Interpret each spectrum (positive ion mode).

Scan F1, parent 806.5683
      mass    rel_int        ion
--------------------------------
   86.0974        5.1  C5H12N+
  146.9810       93.3 C2H5NaO4P+
  158.9640        4.7
  164.9885        5.4
  465.2422        6.2
  535.2707        4.2
  601.5197       31.0 C39H69O4+
  602.5222       13.8
  603.5292        6.4 C37H72NaO4+
  623.5013       76.8
  624.5025       31.7
  625.5058       10.1
  747.4035        4.9
  747.4947       88.4 C41H73NaO8P+ loss of C3H9N
  748.4940       34.7
  749.5110       11.2 C41H75NaO8P+ loss of C3H7N
  802.8817        4.4
  803.2203        7.2
  806.5685      100.0 C44H82NNaO8P+ precursor
Tentative composition C44H82NNaO8P+. Likely class: Glycerophospholipids. (p = 0.74). RT 757 s.

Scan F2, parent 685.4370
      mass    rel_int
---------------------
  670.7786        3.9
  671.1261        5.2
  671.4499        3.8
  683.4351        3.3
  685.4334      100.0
Ion formula C42H63NaO4P+; adduct and structure open. This ion alone may not settle the call. RT 716 s.

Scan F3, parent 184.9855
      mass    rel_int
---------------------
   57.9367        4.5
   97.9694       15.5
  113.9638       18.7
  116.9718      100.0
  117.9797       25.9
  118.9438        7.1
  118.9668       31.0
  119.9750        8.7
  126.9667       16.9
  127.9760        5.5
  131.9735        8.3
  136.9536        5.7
Likely inorganic or metal-containing ion. (p = 0.80). RT 795 s.

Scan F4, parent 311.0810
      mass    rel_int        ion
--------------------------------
   92.0496       19.2 C6H6N+ from *c1ccc(N)cc1
  108.0444       36.5  C6H6NO+
  127.0498        4.3 C5H7N2O2+ loss of C7H8N2O2S
  154.0610       11.8 C6H8N3O2+ from *Nc1cc(OC)nc(OC)n1
  155.0685        8.0
  156.0111       39.8 C6H6NO2S+ from *S(=O)(=O)c1ccc(N)cc1
  156.0767      100.0 C6H10N3O2+ from *Nc1cc(OC)nc(OC)n1
  157.0791        6.4
  173.0579        7.3
  218.0228        7.7 C6H8N3O4S+ from *S(=O)(=O)Nc1cc(OC)nc(OC)n1
  230.0799        4.8
  245.1033       12.0 C12H13N4O2+ loss of H2O2S
  311.0806       18.1 C12H15N4O4S+ precursor
Likely Sulfadimethoxine, COc1cc(NS(=O)(=O)c2ccc(N)cc2)nc(OC)n1 (C12H14N4O4S, [M+H]+). Likely class: Benzene and substituted derivatives. (p = 0.79). RT 265 s.
Possible structures for C12H14N4O4S [M+H]+ (probability): Sulfadimethoxine, COc1cc(NS(=O)(=O)c2ccc(N)cc2)nc(OC)n1 (0.79) | sulphamoprine, COc1cc(OC)nc(NS(=O)(=O)c2ccc(N)cc2)n1 (0.09) | Sulfadoxine, COc1ncnc(NS(=O)(=O)c2ccc(N)cc2)c1OC (0.05) | none of these (0.07)

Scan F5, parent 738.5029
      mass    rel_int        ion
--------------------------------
  263.2375        4.1 C18H31O+
  265.2525        4.5 C18H33O+
  306.2795       15.8 C20H36NO+
  308.2948        9.3 C20H38NO+
  337.2733        4.5 C21H37O3+
  601.5187      100.0
  602.5230       23.3
Ion C39H74NNaO8P+, likely [M+Na]+ of C39H74NO8P; structure open. Likely class: Glycerophospholipids. (p = 0.83). RT 564 s.

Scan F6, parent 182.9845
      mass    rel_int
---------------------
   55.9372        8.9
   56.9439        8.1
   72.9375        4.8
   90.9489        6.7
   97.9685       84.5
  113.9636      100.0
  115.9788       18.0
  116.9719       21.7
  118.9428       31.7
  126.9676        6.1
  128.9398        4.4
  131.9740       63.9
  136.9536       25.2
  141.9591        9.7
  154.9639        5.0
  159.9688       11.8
Likely inorganic or metal-containing ion. (p = 0.80). RT 809 s.

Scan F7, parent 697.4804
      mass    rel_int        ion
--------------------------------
   81.0717        7.5
   95.0855        6.9   C7H11+
  109.0992       10.8
  123.1167       10.5   C9H15+
  155.0092       12.4
  161.1318        6.0  C12H17+
  173.0202        5.8 C3H10O6P+
  263.2366       21.0 C18H31O+
  264.2422        5.5
  337.2752       30.0 C21H37O3+
  338.2776        7.0
  543.4800        5.6
  573.4896        6.6 C37H65O4+ loss of C2H5O4P
  575.4937        7.3
  597.4854       11.1 C39H65O4+ loss of H5O4P
  598.4926        6.2
  599.5041      100.0 C39H67O4+ loss of H3PO4
  600.4484        6.0
  600.5071       60.5
  601.5151       25.1
  695.4631        6.8
  697.4744        7.8 C39H70O8P+ precursor
Tentatively the lipid PA 36:4 (C39H69O8P, [M+H]+). (p = 0.52). RT 596 s.

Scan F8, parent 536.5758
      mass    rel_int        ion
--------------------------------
  281.2962       19.3
  282.2800      100.0 C18H36NO+
  283.2816       19.3
  299.3039       25.5
  536.5778       45.7 C36H74NO+ precursor
Tentative composition C36H74NO+. This spectrum alone may not be enough to confirm it. (p = 0.54). RT 720 s.
Possible structures for C36H73NO [M+H]+ (probability): N-octadecyloctadecanamide, CCCCCCCCCCCCCCCCCCNC(=O)CCCCCCCCCCCCCCCCC (0.23) | none of these (0.77)

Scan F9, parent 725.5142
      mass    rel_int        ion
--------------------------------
  107.0806        6.3
  123.1157        5.0
  175.1470        5.5
  179.1430        5.3 C12H19O+
  183.0419        9.5 C5H12O5P+
  184.0722       22.4 C9H12O4+•
  245.2307        5.1
  263.2363        9.4 C18H31O+
  306.2791       28.8
  307.2765        5.7
  308.2904        6.4
  313.2756        5.1
  337.2729       16.2 C21H37O3+
  338.2771        6.6
  389.2530        7.3
  575.5042       37.4 C37H67O4+ loss of C4H7O4P
  599.5037      100.0 C39H67O4+ loss of C2H7O4P
  600.5070       38.3
  601.5090       12.2
  723.6005       35.4
Tentatively CCCCCC=CCC=CCCCCCCCC(=O)OCC(COP(=O)(O)OCC)OC(=O)CCCCCCCC=CCC=CCCCCC or a related isomer (C41H73O8P, [M+H]+). (p = 0.50). RT 586 s.
Possible structures for C41H73O8P [M+H]+ (probability): CCCCCC=CCC=CCCCCCCCC(=O)OCC(COP(=O)(O)OCC)OC(=O)CCCCCCCC=CCC=CCCCCC (0.50) | CCC=CCC=CCC=CCCCCCCCCCC(=O)OC(COC(=O)CCCCCCCC=CCCCCCC)COP(=O)(O)OCC (0.14) | none of these (0.36)

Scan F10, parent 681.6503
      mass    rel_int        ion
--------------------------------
  100.1114       12.4  C6H14N+
  262.2473        4.8
  280.2645        6.6 C18H34NO+
  364.3571       17.9 C24H46NO+
  365.3607        8.7
  381.3845       98.7 C24H49N2O+
  382.3872       30.1
  645.6280      100.0 C42H81N2O2+ loss of 2 H2O
  646.6340       41.9
  647.6398       12.2
  663.6378       12.7 C42H83N2O3+ loss of H2O
  664.6380        9.4
Tentatively CCCCCCC(O)CCCCCCCCCCC(=O)NCCCCCCNC(=O)CCCCCCCCCCC(O)CCCCCC or a related isomer (C42H84N2O4, [M+H]+). (p = 0.51). RT 582 s.
Possible structures for C42H84N2O4 [M+H]+ (probability): CCCCCCC(O)CCCCCCCCCCC(=O)NCCCCCCNC(=O)CCCCCCCCCCC(O)CCCCCC (0.51) | CCCCCCCCC(O)CCCCCCCCC(=O)NCCCCCCNC(=O)CCCCCCCCC(O)CCCCCCCC (0.04) | none of these (0.45)

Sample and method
Source given for the study: food metagenome
MS platform: maXis
Run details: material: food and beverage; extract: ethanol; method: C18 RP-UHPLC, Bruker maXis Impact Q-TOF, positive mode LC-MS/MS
Title: Global Foodomics dataset 3500
